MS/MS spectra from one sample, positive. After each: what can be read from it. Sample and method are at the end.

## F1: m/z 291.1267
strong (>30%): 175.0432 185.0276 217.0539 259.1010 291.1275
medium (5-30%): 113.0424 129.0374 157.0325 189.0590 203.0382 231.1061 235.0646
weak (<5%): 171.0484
Best ion formula, uncertain: C13H23O5S+. Estimated probability 0.66. Retention time: 3.4 min.
Assigned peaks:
113.0424 C6H9S+
129.0374 C6H9OS+
157.0325 C7H9O2S+
175.0432 C7H11O3S+
189.0590 C8H13O3S+
203.0382 C8H11O4S+
217.0539 C9H13O4S+
231.1061 C11H19O3S+
235.0646 C9H15O5S+
259.1010 C12H19O4S+
291.1275 precursor

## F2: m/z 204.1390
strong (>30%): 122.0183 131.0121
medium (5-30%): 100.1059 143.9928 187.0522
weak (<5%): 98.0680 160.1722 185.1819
Best ion formula, uncertain: C13H18NO+. This scan alone may not settle the call. Some main peaks are unassigned, so the spectrum may be mixed. Retention time: 3.7 min.

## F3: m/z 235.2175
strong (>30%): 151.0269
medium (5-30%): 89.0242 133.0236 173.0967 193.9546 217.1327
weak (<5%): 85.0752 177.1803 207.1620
Best ion formula, uncertain: C15H27N2+. This scan alone may not settle the call. Some main peaks are unassigned, so the spectrum may be mixed. Retention time: 3.8 min.

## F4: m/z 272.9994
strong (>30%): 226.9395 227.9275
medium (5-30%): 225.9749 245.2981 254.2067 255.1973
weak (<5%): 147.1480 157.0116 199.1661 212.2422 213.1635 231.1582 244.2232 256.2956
Likely inorganic or metal-containing ion. This scan alone may not settle the call. Estimated probability 0.78. Retention time: 3.8 min.

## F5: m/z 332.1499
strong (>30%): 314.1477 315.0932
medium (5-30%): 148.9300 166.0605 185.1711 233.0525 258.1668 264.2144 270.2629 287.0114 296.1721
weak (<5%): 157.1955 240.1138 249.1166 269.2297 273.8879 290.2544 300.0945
Best ion formula, uncertain: C18H22NO5+. This scan alone may not settle the call. Some main peaks are unassigned, so the spectrum may be mixed. Retention time: 4.4 min.

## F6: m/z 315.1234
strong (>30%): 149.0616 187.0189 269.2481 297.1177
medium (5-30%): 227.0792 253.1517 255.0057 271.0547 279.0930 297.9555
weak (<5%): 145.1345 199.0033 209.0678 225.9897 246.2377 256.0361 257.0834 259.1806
Best ion formula, uncertain: C18H19O5+. Some main peaks are unassigned, so the spectrum may be mixed. Retention time: 4.3 min.

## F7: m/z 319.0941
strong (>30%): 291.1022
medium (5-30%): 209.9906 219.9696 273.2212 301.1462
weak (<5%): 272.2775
Best ion formula, uncertain: C16H19N2OS2+. This scan alone may not settle the call. Retention time: 3.8 min.

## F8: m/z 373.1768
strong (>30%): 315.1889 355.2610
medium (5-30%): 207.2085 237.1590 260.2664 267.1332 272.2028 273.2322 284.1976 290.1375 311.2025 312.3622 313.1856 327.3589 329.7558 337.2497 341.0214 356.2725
Best ion formula, uncertain: C20H25N2O5+. This scan alone may not settle the call. Some main peaks are unassigned, so the spectrum may be mixed. Retention time: 4.1 min.

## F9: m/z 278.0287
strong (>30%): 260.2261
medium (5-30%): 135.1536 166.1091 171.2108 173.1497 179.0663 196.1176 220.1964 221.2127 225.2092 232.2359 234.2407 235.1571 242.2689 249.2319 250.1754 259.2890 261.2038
Composition C11H13NNaO2S2+; not identified further. Another ion of the same compound would help confirm this. Some main peaks are unassigned, so the spectrum may be mixed. Retention time: 3.4 min.

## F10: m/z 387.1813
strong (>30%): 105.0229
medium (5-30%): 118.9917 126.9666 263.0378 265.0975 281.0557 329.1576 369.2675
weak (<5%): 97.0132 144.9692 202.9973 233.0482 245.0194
Best ion formula, uncertain: C22H27O6+. Another ion of the same compound would help confirm this. Some main peaks are unassigned, so the spectrum may be mixed. Retention time: 3.5 min.

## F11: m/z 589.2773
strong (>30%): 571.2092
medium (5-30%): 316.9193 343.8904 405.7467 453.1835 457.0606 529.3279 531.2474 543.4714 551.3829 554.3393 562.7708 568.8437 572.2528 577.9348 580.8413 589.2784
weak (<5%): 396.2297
Best ion formula, uncertain: C30H41N2O10+. Another ion of the same compound would help confirm this. Some main peaks are unassigned, so the spectrum may be mixed. Retention time: 3.9 min.

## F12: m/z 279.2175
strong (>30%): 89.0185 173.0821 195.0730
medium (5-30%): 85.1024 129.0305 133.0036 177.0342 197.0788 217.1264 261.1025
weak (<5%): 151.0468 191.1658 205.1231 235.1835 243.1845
Composition C14H31O5+; not identified further. This scan alone may not settle the call. Some main peaks are unassigned, so the spectrum may be mixed. Retention time: 3.7 min.

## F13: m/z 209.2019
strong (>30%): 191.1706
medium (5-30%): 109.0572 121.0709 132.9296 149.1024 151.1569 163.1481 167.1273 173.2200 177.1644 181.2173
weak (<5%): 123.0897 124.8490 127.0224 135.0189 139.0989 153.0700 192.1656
Best ion formula, uncertain: C13H25N2+. This scan alone may not settle the call. Some main peaks are unassigned, so the spectrum may be mixed. Retention time: 3.7 min.

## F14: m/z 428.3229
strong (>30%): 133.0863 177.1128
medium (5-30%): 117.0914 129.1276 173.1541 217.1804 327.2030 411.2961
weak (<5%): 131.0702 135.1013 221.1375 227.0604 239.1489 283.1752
Tentatively CCCCCCOCCOCCOCCOCCOCCOCCOCCO (C20H42O8, [M+NH4]+). Likely class: Organooxygen compounds. Estimated probability 0.51. Retention time: 3.6 min.
Ranked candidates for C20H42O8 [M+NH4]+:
0.51 CCCCCCOCCOCCOCCOCCOCCOCCOCCO
0.10 CCC(C)CCOCCOCCOCCOCCOCCOCCOCCO
0.06 CC(C)(C)CCOCCOCCOCCOCCOCCOCCOCCO
0.03 CCCC(C)COCCOCCOCCOCCOCCOCCOCCO
0.30 not listed
Assigned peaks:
117.0914 C6H13O2+
129.1276 C8H17O+
133.0863 C6H13O3+
173.1541 C10H21O2+
177.1128 C8H17O4+
217.1804 C12H25O3+
283.1752 C12H27O7+
327.2030 C14H31O8+
411.2961 C20H43O8+

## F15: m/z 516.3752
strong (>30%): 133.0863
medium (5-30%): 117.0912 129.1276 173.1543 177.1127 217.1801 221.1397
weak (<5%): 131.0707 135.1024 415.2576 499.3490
Tentatively CCCCCCOCCOCCOCCOCCOCCOCCOCCOCCOCCO (C24H50O10, [M+NH4]+). Estimated probability 0.62. Retention time: 3.5 min.
Ranked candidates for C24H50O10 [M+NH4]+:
0.62 CCCCCCOCCOCCOCCOCCOCCOCCOCCOCCOCCO
0.03 CCC(C)CCOCCOCCOCCOCCOCCOCCOCCOCCOCCO (in silico)
0.35 not listed
Assigned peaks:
117.0912 C6H13O2+
129.1276 C8H17O+
133.0863 C6H13O3+
173.1543 C10H21O2+
177.1127 C8H17O4+
217.1801 C12H25O3+
221.1397 C10H21O5+
499.3490 C24H51O10+

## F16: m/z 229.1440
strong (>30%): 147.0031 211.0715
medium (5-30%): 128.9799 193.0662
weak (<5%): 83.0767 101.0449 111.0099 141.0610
Composition C12H21O4+; not identified further. This scan alone may not settle the call. Some main peaks are unassigned, so the spectrum may be mixed. Retention time: 3.6 min.

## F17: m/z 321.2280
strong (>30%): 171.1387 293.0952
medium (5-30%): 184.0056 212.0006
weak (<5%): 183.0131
C16H33O6+; most likely C16H32O6 as [M+H]+. No structure assigned. Retention time: 4.1 min.

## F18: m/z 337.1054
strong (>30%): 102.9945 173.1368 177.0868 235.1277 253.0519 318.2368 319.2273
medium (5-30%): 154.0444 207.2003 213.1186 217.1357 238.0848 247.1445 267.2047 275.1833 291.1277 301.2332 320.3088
Best ion formula, uncertain: C18H18NaO5+. Another ion of the same compound would help confirm this. Some main peaks are unassigned, so the spectrum may be mixed. Retention time: 4.2 min.

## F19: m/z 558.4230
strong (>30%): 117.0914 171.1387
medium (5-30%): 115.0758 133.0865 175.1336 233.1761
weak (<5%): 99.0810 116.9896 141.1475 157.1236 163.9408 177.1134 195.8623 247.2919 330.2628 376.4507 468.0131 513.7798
[M+NH4]+ of C27H56O10; a weak lead is PPG (9), CC(O)COC(C)COC(C)COC(C)COC(C)COC(C)COC(C)COC(C)COC(C)CO or something close to it. Estimated probability 0.64. Retention time: 3.7 min.
Assigned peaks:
99.0810 C6H11O+
115.0758 C6H11O2+
117.0914 C6H13O2+
133.0865 C6H13O3+
171.1387 C10H19O2+
175.1336 C9H19O3+
233.1761 C12H25O4+

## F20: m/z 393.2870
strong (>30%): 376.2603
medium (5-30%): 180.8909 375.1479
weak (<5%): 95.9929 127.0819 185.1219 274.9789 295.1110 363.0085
Best ion formula, uncertain: C21H37N4O3+. Estimated probability 0.65. Retention time: 3.8 min.
Assigned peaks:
376.2603 C21H34N3O3+

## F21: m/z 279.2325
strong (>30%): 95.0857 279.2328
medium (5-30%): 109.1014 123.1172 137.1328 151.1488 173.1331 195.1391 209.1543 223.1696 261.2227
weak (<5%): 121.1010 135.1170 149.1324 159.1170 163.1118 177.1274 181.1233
Probably FA 18:3, C18H30O2, as [M+H]+. Estimated probability 0.79. Retention time: 4.3 min.
Assigned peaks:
95.0857 C7H11+
109.1014 C8H13+
121.1010 C9H13+
123.1172 C9H15+
135.1170 C10H15+
137.1328 C10H17+
149.1324 C11H17+
151.1488 C11H19+
163.1118 C11H15O+
177.1274 C12H17O+
181.1233 C11H17O2+
195.1391 C12H19O2+
209.1543 C13H21O2+
223.1696 C14H23O2+
261.2227 C18H29O+
279.2328 precursor

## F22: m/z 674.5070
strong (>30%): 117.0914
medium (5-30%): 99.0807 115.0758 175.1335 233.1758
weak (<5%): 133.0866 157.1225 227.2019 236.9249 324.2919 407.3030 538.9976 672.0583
Tentatively PPG (11), CC(O)COC(C)COC(C)COC(C)COC(C)COC(C)COC(C)COC(C)COC(C)COC(C)COC(C)CO (C33H68O12, [M+NH4]+). Estimated probability 0.70. Retention time: 4.1 min.
Ranked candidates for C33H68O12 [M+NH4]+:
0.70 PPG (11), CC(O)COC(C)COC(C)COC(C)COC(C)COC(C)COC(C)COC(C)COC(C)COC(C)COC(C)CO
0.30 not listed
Assigned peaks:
99.0807 C6H11O+
115.0758 C6H11O2+
117.0914 C6H13O2+
175.1335 C9H19O3+
233.1758 C12H25O4+

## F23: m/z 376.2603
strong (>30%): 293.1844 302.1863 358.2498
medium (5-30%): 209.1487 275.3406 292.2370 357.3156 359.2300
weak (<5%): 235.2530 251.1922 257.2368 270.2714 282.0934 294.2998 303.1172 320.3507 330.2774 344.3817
Best ion formula, uncertain: C21H34N3O3+. Another ion of the same compound would help confirm this. Estimated probability 0.57. Retention time: 3.8 min.
Assigned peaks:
302.1863 C17H24N3O2+
358.2498 C21H32N3O2+

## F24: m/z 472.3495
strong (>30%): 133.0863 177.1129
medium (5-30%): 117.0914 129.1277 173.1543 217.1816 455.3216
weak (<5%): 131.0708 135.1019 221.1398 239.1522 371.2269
Tentatively CCCCCCOCCOCCOCCOCCOCCOCCOCCOCCO (C22H46O9, [M+NH4]+). Estimated probability 0.66. Retention time: 3.5 min.
Ranked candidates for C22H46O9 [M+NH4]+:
0.66 CCCCCCOCCOCCOCCOCCOCCOCCOCCOCCO
0.08 CCC(C)CCOCCOCCOCCOCCOCCOCCOCCOCCO
0.26 not listed
Assigned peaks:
117.0914 C6H13O2+
129.1277 C8H17O+
133.0863 C6H13O3+
173.1543 C10H21O2+
177.1129 C8H17O4+
221.1398 C10H21O5+
455.3216 C22H47O9+

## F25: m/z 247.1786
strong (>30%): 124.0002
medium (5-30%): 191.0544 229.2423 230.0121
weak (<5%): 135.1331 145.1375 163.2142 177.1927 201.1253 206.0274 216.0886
Best ion formula, uncertain: C13H24N2NaO+. Another ion of the same compound would help confirm this. Some main peaks are unassigned, so the spectrum may be mixed. Retention time: 4.3 min.

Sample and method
Source: Homo sapiens
Acquired on: LTQ Orbitrap Velos
Strain: HEK293T-ACE2
Material: cells
Treatment: mock infection
Dataset: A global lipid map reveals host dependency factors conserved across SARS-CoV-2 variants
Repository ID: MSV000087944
